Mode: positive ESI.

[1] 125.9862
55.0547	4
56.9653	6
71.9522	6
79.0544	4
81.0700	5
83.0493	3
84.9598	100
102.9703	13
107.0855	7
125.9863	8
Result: Likely calcium adduct ion: CaC3H4NO2+. Estimated probability 0.65. Eluted at 70 s.

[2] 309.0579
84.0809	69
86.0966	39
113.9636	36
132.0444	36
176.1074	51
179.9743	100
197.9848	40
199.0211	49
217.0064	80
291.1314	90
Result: Small ions: 86.0966 C5H12N+, 84.0809 C5H10N+. Formula: undetermined. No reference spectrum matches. Eluted at 70 s.

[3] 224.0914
76.0395	42	C2H6NO2+
107.0491	100	C7H7O+ hydroxybenzyl
113.9638	10
121.1011	11	C9H13+
155.9747	21
177.9563	12
178.0853	11
200.9724	19
206.0812	17	C11H12NO3+ loss of H2O
224.0901	18	C11H14NO4+ precursor
Result: Likely 2-[3-(4-hydroxyphenyl)propanoylamino]acetic acid, O=C(O)CNC(=O)CCc1ccc(O)cc1 (C11H13NO4, [M+H]+). Class: Carboxylic acids and derivatives. Estimated probability 0.70. Eluted at 71 s.
Chance of each structure for C11H13NO4 [M+H]+: 2-[3-(4-hydroxyphenyl)propanoylamino]acetic acid, O=C(O)CNC(=O)CCc1ccc(O)cc1 70% | other 30%

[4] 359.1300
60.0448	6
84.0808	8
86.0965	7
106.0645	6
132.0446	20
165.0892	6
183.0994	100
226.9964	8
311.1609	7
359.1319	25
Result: Small ions: 106.0645 C7H8N+, 86.0965 C5H12N+, 84.0808 C5H10N+, 60.0448 C2H6NO+. Formula: undetermined. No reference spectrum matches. Eluted at 71 s.

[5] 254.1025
84.0809	30	C5H10N+
85.0650	21	C5H9O+
110.0712	30
123.0555	60
126.0553	58	C6H8NO2+
156.0766	28
167.1179	24
208.0970	37	C11H14NO3+ loss of CH2O2
210.1128	33	C11H16NO3+ loss of CO2
254.1028	100	C12H16NO5+ precursor
Result: Ion formula probably C12H16NO5+. Estimated probability 0.76. Eluted at 73 s.

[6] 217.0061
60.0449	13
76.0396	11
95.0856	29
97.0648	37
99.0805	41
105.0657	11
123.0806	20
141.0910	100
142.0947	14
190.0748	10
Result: Formula: undetermined. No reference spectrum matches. Eluted at 73 s.

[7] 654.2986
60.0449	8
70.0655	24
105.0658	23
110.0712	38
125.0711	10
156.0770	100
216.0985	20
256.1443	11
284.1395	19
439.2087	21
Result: Small ions: 156.0770 C6H10N3O2+, 125.0711 C6H9N2O+, 110.0712 C5H8N3+, 105.0658 C3H9N2O2+, 70.0655 C4H8N+, 60.0449 C2H6NO+. Formula: undetermined. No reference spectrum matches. Eluted at 73 s.

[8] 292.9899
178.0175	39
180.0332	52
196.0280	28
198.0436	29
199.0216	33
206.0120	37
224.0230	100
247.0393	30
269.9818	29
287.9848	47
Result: Formula: undetermined. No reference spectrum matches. Eluted at 73 s.

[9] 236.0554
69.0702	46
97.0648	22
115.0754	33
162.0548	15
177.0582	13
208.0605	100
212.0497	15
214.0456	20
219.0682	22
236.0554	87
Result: Ion C11H10NO5+, likely [M+H]+ of C11H9NO5; structure open. Eluted at 74 s.

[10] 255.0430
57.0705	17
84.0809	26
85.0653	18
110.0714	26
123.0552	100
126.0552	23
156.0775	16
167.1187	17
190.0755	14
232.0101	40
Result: Ion formula probably C10H11N2O4S+. Eluted at 75 s.

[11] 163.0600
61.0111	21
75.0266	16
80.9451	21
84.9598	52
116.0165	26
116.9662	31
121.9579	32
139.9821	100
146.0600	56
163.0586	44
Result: Ion formula probably C6H11O5+. Some main peaks are unassigned, so the spectrum may be mixed. Eluted at 76 s.

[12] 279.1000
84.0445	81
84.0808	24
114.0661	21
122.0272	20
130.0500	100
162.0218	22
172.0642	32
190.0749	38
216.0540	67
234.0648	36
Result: Small ions: 130.0500 C5H8NO3+, 114.0661 C4H8N3O+, 84.0808 C5H10N+, 84.0445 C4H6NO+. Formula: undetermined. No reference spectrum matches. Eluted at 76 s.

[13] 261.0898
56.0500	14	C3H6N+
60.0449	7	C2H6NO+
84.0445	100	C4H6NO+
86.0966	17	C5H12N+
88.0394	14	C3H6NO2+
120.9954	8	C3H5O3S+
130.0499	95	C5H8NO3+
132.1019	11	C6H14NO2+
162.0220	21	C5H8NO3S+ loss of C5H9NO
197.1284	14	C10H17N2O2+ loss of O2S
Result: Ion formula probably C10H17N2O4S+. Class: Carboxylic acids and derivatives. Estimated probability 0.69. Eluted at 76 s.

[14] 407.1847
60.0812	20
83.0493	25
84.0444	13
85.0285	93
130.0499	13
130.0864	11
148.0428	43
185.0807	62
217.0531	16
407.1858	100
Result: Candidate ion formulas, none certain: C17H31N2O7S+ (94% of fragment height). Assuming C17H31N2O7S+: assigned ions: 217.0531 C9H13O4S+, 185.0807 C9H13O4+, 148.0428 C5H10NO2S+, 130.0864 C6H12NO2+, 130.0499 C5H8NO3+, 85.0285 C4H5O2+, 84.0444 C4H6NO+, 83.0493 C5H7O+, 60.0812 C3H10N+. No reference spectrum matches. Eluted at 77 s.

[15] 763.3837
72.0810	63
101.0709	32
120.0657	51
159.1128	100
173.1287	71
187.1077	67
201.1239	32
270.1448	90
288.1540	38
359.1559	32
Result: Small ions: 173.1287 C8H17N2O2+, 159.1128 C7H15N2O2+, 120.0657 C4H10NO3+, 101.0709 C4H9N2O+, 72.0810 C4H10N+. Formula: undetermined. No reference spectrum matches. Eluted at 77 s.

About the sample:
Sample origin: Mus musculus
Acquired on: Q Exactive
Strain: C57BL/6N
Material: serum
Extract: methanol-water (4:1)
Method: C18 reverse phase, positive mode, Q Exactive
Treatment: sleep deprivation
Dataset: ONR Primary - plasma
MassIVE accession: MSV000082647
